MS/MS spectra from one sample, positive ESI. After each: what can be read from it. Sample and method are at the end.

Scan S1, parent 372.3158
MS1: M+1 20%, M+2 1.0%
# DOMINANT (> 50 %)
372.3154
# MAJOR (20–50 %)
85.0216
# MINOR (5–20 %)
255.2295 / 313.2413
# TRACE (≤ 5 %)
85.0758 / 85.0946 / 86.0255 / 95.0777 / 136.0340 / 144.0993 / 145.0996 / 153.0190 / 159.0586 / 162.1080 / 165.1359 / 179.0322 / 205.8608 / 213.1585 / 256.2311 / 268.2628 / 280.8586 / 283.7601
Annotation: Precursor loses C3H9N to 313.2413. RT = 639 s CE 15.

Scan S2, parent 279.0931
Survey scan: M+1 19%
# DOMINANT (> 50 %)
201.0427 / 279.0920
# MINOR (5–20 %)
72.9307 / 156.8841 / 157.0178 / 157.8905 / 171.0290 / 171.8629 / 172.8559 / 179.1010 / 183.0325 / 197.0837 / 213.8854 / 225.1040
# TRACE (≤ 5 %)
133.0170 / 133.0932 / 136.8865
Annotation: Ion formula C18H16OP+; adduct and structure open. Much of the strong signal is not assigned to this ion. RT = 649 s CE 15.

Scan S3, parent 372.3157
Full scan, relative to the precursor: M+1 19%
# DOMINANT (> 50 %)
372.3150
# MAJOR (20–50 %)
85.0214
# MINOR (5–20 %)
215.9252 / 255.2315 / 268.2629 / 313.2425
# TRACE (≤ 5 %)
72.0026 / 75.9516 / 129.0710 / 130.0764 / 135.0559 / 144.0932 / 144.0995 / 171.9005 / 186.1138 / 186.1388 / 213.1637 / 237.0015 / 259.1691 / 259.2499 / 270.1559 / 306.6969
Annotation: Precursor loses C3H9N to 313.2425. RT = 643 s CE 15.

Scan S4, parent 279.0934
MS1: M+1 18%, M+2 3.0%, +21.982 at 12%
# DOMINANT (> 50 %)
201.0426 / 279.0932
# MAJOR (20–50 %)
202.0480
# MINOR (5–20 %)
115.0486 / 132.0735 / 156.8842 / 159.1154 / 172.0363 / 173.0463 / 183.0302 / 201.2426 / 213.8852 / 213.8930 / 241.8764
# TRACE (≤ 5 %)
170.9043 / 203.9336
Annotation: Ion formula C18H16OP+; adduct and structure open. This scan alone may not settle the call. Much of the strong signal is not assigned to this ion. RT = 644 s CE 15.

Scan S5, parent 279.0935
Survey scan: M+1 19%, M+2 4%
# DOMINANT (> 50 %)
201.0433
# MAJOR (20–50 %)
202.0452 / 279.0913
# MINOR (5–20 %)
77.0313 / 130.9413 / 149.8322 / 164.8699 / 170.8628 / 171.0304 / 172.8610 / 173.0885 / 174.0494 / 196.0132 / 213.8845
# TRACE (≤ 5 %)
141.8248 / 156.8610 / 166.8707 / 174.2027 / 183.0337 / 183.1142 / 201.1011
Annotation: Tentatively Triphenylphosphine oxide, O=P(c1ccccc1)(c1ccccc1)c1ccccc1 (C18H15OP, [M+H]+). Class: Benzene and substituted derivatives. RT = 645 s CE 15.
Peak assignments: 279.0913: precursor | 201.0433: C12H10OP+ loss of C6H6
Structure candidates for C18H15OP [M+H]+, most likely first: Triphenylphosphine oxide, O=P(c1ccccc1)(c1ccccc1)c1ccccc1 (62%) | none of these (38%)

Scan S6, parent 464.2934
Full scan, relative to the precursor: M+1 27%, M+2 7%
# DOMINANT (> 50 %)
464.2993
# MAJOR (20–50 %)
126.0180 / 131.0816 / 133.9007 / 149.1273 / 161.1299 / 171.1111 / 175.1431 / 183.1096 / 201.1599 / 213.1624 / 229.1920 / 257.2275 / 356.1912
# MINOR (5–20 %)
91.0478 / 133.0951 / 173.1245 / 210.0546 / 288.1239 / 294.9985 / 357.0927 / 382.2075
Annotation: Not annotated. RT = 644 s CE 15.

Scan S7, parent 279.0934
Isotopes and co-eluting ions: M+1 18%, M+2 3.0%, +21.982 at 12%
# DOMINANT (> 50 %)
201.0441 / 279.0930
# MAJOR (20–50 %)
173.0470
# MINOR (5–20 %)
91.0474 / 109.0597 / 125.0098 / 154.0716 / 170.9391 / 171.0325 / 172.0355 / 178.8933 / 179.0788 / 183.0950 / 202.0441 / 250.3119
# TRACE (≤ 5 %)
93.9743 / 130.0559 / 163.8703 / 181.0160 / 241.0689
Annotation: Tentatively Triphenylphosphine oxide, O=P(c1ccccc1)(c1ccccc1)c1ccccc1 (C18H15OP, [M+H]+). Class: Benzene and substituted derivatives. RT = 645 s CE 15.
Peak assignments: 279.0930: precursor | 201.0441: C12H10OP+ loss of C6H6
Structure candidates for C18H15OP [M+H]+, most likely first: Triphenylphosphine oxide, O=P(c1ccccc1)(c1ccccc1)c1ccccc1 (66%) | none of these (34%)

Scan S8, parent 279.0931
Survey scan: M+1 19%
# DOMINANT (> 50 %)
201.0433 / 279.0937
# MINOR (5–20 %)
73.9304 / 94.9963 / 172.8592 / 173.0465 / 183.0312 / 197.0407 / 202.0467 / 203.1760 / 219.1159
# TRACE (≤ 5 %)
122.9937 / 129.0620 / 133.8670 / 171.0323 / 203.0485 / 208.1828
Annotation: Tentatively Triphenylphosphine oxide, O=P(c1ccccc1)(c1ccccc1)c1ccccc1 (C18H15OP, [M+H]+). Class: Benzene and substituted derivatives. RT = 648 s CE 15.
Peak assignments: 279.0937: precursor | 201.0433: C12H10OP+ loss of C6H6
Structure candidates for C18H15OP [M+H]+, most likely first: Triphenylphosphine oxide, O=P(c1ccccc1)(c1ccccc1)c1ccccc1 (62%) | none of these (38%)

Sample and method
Acquired on: Waters SYNAPT G2-S
